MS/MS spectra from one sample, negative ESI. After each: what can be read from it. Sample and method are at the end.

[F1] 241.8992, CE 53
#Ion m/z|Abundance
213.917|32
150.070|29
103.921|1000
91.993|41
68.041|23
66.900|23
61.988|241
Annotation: Reads as inorganic or metal-containing ion. tR 23.0 min.

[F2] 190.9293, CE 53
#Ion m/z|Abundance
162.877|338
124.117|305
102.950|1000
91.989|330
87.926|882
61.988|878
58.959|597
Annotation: Reads as inorganic or metal-containing ion. tR 23.0 min.

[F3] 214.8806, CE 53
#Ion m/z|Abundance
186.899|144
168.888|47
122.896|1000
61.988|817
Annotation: Reads as inorganic or metal-containing ion. tR 23.1 min.

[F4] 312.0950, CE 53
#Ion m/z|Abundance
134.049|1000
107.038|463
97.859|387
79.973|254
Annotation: Ion formula probably C11H14N5O6-. tR 23.1 min.
Chance of each structure for C10H13N5O4 [M+HCOO]-: Adenosine, Nc1ncnc2c1ncn2C1OC(CO)C(O)C1O 0.30 | none of these 0.70
Assigned peaks: 134.049: C7H6N2O-• | 107.038: C6H5NO-•

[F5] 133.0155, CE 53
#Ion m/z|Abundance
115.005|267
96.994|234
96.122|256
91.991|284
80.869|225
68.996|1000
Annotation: No confident formula. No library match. The spectrum may be mixed. tR 23.1 min.

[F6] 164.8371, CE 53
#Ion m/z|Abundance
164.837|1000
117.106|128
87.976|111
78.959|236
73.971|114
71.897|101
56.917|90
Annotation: Reads as inorganic or metal-containing ion. tR 23.1 min.

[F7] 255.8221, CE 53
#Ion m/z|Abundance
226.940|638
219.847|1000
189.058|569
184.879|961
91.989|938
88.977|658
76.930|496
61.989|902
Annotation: Reads as inorganic or metal-containing ion. tR 23.2 min.

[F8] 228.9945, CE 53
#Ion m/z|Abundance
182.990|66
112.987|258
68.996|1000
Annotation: Ion formula probably C4H3F6O4-. tR 23.2 min.
Assigned peaks: 182.990: C3HF6O2- (loss of CH2O2) | 68.996: CF3- (loss of C3H3F3O4)

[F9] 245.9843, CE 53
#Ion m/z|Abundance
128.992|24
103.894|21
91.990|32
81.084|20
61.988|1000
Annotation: Formula candidates: C4H9NO7PS- (62% of fragment height). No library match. tR 23.2 min.

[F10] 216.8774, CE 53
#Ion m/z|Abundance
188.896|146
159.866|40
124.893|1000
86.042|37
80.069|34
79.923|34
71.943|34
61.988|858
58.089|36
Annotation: Reads as inorganic or metal-containing ion. tR 23.2 min.

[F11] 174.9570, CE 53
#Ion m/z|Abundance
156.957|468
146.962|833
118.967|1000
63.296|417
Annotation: Reads as inorganic or metal-containing ion. A better scan would help confirm this. tR 23.3 min.

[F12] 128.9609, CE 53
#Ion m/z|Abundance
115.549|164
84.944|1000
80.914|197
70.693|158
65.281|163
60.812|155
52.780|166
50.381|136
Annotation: Reads as inorganic or metal-containing ion. A better scan would help confirm this. The spectrum may be mixed. tR 23.4 min.

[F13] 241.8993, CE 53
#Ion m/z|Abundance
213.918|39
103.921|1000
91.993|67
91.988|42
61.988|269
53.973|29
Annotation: Reads as inorganic or metal-containing ion. tR 23.4 min.

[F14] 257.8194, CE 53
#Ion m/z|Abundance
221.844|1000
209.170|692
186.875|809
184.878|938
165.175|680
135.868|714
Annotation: Reads as inorganic or metal-containing ion. A better scan would help confirm this. tR 23.4 min.

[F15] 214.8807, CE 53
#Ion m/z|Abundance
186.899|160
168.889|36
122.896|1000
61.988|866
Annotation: Reads as inorganic or metal-containing ion. tR 23.5 min.

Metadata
Species: Mus musculus
Instrument: Thermo Q Exactive Orbitrap
Sample: material: duodenum intestinal content; dose: 3 µg per mouse; time: 4 h after injection; treatment: intracerebroventricular leptin; sample source: Intestinal content; chromatography: HILIC; Merck SeQuant ZIC-HILIC (150 x 2.1 mm, 5 µm)
Dataset: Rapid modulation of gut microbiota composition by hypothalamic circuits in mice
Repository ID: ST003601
